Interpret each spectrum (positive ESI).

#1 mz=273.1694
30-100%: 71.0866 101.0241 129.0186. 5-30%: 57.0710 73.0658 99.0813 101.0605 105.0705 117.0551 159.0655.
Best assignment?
Ion formula probably C14H25O5+. It comes off at 13.6 min.
Fragment ions: 71.0866 C5H11+ | 73.0658 C4H9O+ | 99.0813 C6H11O+ | 101.0241 C4H5O3+ | 101.0605 C5H9O2+ | 105.0705 C8H9+ | 117.0551 C5H9O3+ | 129.0186 C5H5O4+ | 159.0655 C7H11O4+

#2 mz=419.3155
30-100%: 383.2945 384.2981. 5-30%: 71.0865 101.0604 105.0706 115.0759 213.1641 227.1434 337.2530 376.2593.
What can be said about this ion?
Likely CCOC(=O)CCC(C)C1CCC2C3C(O)CC4CC(O)CCC4(C)C3CC(O)C12C or a close isomer (C26H44O5, [M+H-H2O]+). Class: Steroids and steroid derivatives. It comes off at 13.1 min.
Possible structures for C26H44O5 [M+H-H2O]+ (probability): 0.15 CCOC(=O)CCC(C)C1CCC2C3C(O)CC4CC(O)CCC4(C)C3CC(O)C12C | 0.03 COC(=O)CCC(C)C1CCC2C3C(O)CC4CC(OC)CCC4(C)C3CC(O)C12C | 0.82 something else
Fragment ions: 71.0865 C5H11+ | 101.0604 C5H9O2+ | 105.0706 C8H9+ | 115.0759 C6H11O2+ | 213.1641 C16H21+ | 227.1434 C16H19O+ | 337.2530 C24H33O+ (loss of C2H10O3) | 383.2945 C26H39O2+ (loss of 2 H2O)

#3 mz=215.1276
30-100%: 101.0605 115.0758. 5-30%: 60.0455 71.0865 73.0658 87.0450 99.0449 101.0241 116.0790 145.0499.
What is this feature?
Ion formula probably C11H19O4+. It comes off at 13.6 min.
Fragment ions: 71.0865 C5H11+ | 73.0658 C4H9O+ | 87.0450 C4H7O2+ | 99.0449 C5H7O2+ | 101.0241 C4H5O3+ | 101.0605 C5H9O2+ | 115.0758 C6H11O2+ | 145.0499 C6H9O4+ (loss of C5H10)

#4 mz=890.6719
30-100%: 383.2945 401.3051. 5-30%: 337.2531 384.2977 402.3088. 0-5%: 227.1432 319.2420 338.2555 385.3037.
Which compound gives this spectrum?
Likely CCOC(=O)CCC(C)C1CCC2C3C(O)CC4CC(O)CCC4(C)C3CC(O)C12C or a close isomer (C26H44O5, [2M+NH4]+). Class: Steroids and steroid derivatives. This ion alone may not settle the call. It comes off at 13.1 min.
Fragment ions: 319.2420 C24H31+ | 337.2531 C24H33O+ | 383.2945 C26H39O2+ | 401.3051 C26H41O3+

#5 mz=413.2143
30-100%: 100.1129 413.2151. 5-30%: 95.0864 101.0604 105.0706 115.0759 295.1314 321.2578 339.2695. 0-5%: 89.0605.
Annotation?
Fragments with one fitting formula: 115.0759 C6H11O2+, 105.0706 C8H9+, 101.0604 C5H9O2+, 100.1129 C6H14N+, 95.0864 C7H11+, 89.0605 C4H9O2+. It comes off at 13.3 min.

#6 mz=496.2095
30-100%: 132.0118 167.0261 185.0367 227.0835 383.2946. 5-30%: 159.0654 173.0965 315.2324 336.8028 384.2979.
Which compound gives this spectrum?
No annotation. It comes off at 13.5 min.

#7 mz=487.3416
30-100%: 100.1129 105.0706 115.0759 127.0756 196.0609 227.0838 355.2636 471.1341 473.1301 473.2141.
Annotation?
Ion formula probably C30H47O5+. It comes off at 13.2 min.

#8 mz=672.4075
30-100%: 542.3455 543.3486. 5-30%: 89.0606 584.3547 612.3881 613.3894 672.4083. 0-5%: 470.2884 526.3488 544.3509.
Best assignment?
Precursor loses C2H4O2 to 612.3881. Fragments with one fitting formula: 89.0606 C4H9O2+. It comes off at 13.5 min.

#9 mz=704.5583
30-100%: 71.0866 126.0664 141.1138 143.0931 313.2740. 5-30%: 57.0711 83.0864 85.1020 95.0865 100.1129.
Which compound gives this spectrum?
Probably PE O-34:1, C39H78NO7P, as [M+H]+. It comes off at 13.4 min.
Fragment ions: 71.0866 C5H11+ | 83.0864 C6H11+ | 85.1020 C6H13+ | 95.0865 C7H11+ | 100.1129 C6H14N+ | 313.2740 C19H37O3+

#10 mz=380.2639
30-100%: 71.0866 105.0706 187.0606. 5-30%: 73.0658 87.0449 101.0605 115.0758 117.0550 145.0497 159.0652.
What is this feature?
Fragments with one fitting formula: 117.0550 C5H9O3+, 115.0758 C6H11O2+, 105.0706 C8H9+, 101.0605 C5H9O2+, 87.0449 C4H7O2+. It comes off at 13.3 min.

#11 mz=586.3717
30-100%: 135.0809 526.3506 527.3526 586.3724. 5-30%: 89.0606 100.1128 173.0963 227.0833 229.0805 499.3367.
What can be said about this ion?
Ion formula probably C32H53NNaO7+. This ion alone may not settle the call. It comes off at 13.7 min.
Fragment ions: 100.1128 C6H14N+ | 135.0809 C9H11O+ | 173.0963 C12H13O+ | 526.3506 C30H49NNaO5+ (loss of C2H4O2) | 586.3724 C32H53NNaO7+ precursor

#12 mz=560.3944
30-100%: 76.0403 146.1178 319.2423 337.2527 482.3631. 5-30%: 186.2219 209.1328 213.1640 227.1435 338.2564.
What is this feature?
Ion formula probably C33H54NO6+. A better scan would help confirm this. It comes off at 14.2 min.
Fragment ions: 76.0403 C2H6NO2+ | 146.1178 C7H16NO2+ | 186.2219 C12H28N+ | 209.1328 C16H17+ | 213.1640 C16H21+ | 227.1435 C16H19O+ | 337.2527 C24H33O+ | 482.3631 C31H48NO3+ (loss of C2H6O3)

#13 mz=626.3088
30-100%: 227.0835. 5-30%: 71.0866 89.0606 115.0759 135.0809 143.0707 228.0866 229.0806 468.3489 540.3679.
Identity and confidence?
Formula candidates: C31H49NO10P+ (score 0.42, explains 81%). Fragments with one fitting formula: 135.0809 C9H11O+, 115.0759 C6H11O2+, 89.0606 C4H9O2+. Commonly read as 89.0606 (polyethylene glycol unit), though other structures fit. It comes off at 13.4 min.

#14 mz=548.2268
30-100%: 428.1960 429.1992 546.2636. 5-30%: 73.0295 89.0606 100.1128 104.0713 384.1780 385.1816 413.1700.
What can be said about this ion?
Fragments with one fitting formula: 104.0713 C4H10NO2+, 100.1128 C6H14N+, 89.0606 C4H9O2+. It comes off at 13.7 min.

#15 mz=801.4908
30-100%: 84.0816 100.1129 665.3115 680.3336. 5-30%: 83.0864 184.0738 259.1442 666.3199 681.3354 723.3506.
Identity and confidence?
Fragments with one fitting formula: 100.1129 C6H14N+, 84.0816 C5H10N+, 83.0864 C6H11+. Commonly read as 84.0816 (lysine or pipecolate immonium), though other structures fit. It comes off at 13.7 min.

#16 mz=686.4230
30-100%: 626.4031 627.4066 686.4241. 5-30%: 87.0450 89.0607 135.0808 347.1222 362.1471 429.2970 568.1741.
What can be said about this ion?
Ion formula probably C37H61NNaO9+. It comes off at 14.0 min.
Fragment ions: 87.0450 C4H7O2+ | 135.0808 C9H11O+ | 347.1222 C14H21NO9+• | 362.1471 C15H24NO9+ | 429.2970 C25H42NaO4+ | 626.4031 C35H57NNaO7+ (loss of C2H4O2) | 686.4241 C37H61NNaO9+ precursor

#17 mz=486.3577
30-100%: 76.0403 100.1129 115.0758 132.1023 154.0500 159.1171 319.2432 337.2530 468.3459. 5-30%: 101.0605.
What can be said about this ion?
Ion formula probably C30H48NO4+. It comes off at 13.4 min.
Fragment ions: 76.0403 C2H6NO2+ | 100.1129 C6H14N+ | 101.0605 C5H9O2+ | 115.0758 C6H11O2+ | 132.1023 C6H14NO2+ | 154.0500 C7H8NO3+ | 159.1171 C12H15+ | 337.2530 C24H33O+

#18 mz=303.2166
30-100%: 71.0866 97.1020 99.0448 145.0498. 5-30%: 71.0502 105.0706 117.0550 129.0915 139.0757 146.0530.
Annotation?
C16H31O5+; most likely C16H30O5 as [M+H]+. No structure assigned. It comes off at 13.6 min.
Fragment ions: 71.0502 C4H7O+ | 71.0866 C5H11+ | 97.1020 C7H13+ | 99.0448 C5H7O2+ | 105.0706 C8H9+ | 117.0550 C5H9O3+ | 129.0915 C7H13O2+ | 139.0757 C8H11O2+ | 145.0498 C6H9O4+

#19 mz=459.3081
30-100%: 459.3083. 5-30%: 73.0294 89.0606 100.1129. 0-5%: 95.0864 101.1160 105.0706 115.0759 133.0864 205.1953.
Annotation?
Ion formula C26H44NaO5+; adduct and structure open. Class: Steroids and steroid derivatives. This ion alone may not settle the call. It comes off at 13.1 min.
Fragment ions: 73.0294 C3H5O2+ | 95.0864 C7H11+ | 105.0706 C8H9+ | 115.0759 C6H11O2+ | 205.1953 C15H25+ | 459.3083 C26H44NaO5+ precursor

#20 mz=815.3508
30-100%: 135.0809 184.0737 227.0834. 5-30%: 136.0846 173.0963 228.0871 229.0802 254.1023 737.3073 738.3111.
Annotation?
Precursor loses C6H6 to 737.3073. Fragments with one fitting formula: 135.0809 C9H11O+. It comes off at 13.5 min.

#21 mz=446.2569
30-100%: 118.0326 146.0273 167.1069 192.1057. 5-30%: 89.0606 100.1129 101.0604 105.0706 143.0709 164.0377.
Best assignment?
Formula candidates: C22H40NO6S+ (score 0.75, explains 96%). If C22H40NO6S+: main product ions: 192.1057 C8H18NO2S+, 167.1069 C10H15O2+, 164.0377 C5H10NO3S+, 146.0273 C5H8NO2S+, 118.0326 C4H8NOS+, 105.0706 C8H9+, 101.0604 C5H9O2+, 100.1129 C6H14N+. It comes off at 13.3 min.

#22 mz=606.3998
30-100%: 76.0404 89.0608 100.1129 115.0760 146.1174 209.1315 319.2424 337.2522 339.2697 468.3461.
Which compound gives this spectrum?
Ion formula probably C34H56NO8+. It comes off at 13.3 min.
Fragment ions: 76.0404 C2H6NO2+ | 100.1129 C6H14N+ | 115.0760 C6H11O2+ | 146.1174 C7H16NO2+ | 319.2424 C24H31+ | 337.2522 C24H33O+ | 339.2697 C24H35O+

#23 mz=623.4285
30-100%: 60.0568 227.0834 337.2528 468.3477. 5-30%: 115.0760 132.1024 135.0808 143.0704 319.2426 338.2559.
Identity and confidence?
Fragments with one fitting formula: 135.0808 C9H11O+, 132.1024 C6H14NO2+, 115.0760 C6H11O2+. It comes off at 13.5 min.

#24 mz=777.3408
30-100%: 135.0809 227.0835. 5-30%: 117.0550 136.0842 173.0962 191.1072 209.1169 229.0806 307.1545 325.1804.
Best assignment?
Fragments with one fitting formula: 135.0809 C9H11O+, 117.0550 C5H9O3+. It comes off at 13.1 min.

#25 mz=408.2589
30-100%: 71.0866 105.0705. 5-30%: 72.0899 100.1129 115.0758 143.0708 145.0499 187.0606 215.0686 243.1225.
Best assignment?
Ion formula probably C19H38NO8+. It comes off at 13.3 min.
Fragment ions: 71.0866 C5H11+ | 100.1129 C6H14N+ | 105.0705 C8H9+ | 115.0758 C6H11O2+ | 145.0499 C6H9O4+ | 187.0606 C8H11O5+

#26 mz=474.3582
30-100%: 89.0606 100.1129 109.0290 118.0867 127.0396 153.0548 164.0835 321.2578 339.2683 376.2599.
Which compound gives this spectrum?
Ion formula probably C29H48NO4+. It comes off at 13.1 min.
Fragment ions: 100.1129 C6H14N+ | 109.0290 C6H5O2+ | 118.0867 C5H12NO2+ | 127.0396 C6H7O3+ | 153.0548 C8H9O3+ | 164.0835 C10H12O2+• | 339.2683 C24H35O+ | 376.2599 C23H36O4+•

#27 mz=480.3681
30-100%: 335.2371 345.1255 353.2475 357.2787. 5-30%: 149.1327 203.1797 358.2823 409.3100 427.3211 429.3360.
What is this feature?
Ion formula C28H50NO5+; adduct and structure open. Some main peaks are unassigned, so the spectrum may be mixed. It comes off at 14.1 min.

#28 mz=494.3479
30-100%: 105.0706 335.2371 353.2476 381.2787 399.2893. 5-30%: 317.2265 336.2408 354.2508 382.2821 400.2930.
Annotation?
Ion formula probably C28H48NO6+. Some main peaks are unassigned, so the spectrum may be mixed. It comes off at 14.1 min.

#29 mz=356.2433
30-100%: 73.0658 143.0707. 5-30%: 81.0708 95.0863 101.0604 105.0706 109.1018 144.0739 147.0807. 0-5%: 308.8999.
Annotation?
Ion formula probably C19H34NO5+. It comes off at 13.1 min.
Fragment ions: 73.0658 C4H9O+ | 81.0708 C6H9+ | 95.0863 C7H11+ | 101.0604 C5H9O2+ | 105.0706 C8H9+ | 109.1018 C8H13+ | 147.0807 C10H11O+

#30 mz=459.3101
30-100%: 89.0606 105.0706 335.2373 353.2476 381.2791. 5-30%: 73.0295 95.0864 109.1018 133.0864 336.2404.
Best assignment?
Fragments with one fitting formula: 133.0864 C6H13O3+, 109.1018 C8H13+, 105.0706 C8H9+, 95.0864 C7H11+, 89.0606 C4H9O2+. Commonly read as 133.0864 (polyethylene glycol unit), 89.0606 (polyethylene glycol unit), though other structures fit. It comes off at 14.2 min.

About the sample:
Source: Fusarium fujikuroi
MS platform: Q Exactive
Study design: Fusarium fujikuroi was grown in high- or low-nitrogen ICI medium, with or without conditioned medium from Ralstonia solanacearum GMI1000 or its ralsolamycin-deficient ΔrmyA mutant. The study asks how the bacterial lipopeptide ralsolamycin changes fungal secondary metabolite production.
Material: culture extract
Treatment: unconditioned medium control
Medium: high-nitrogen ICI medium (60 mM NH4NO3)
Title: Fusarium
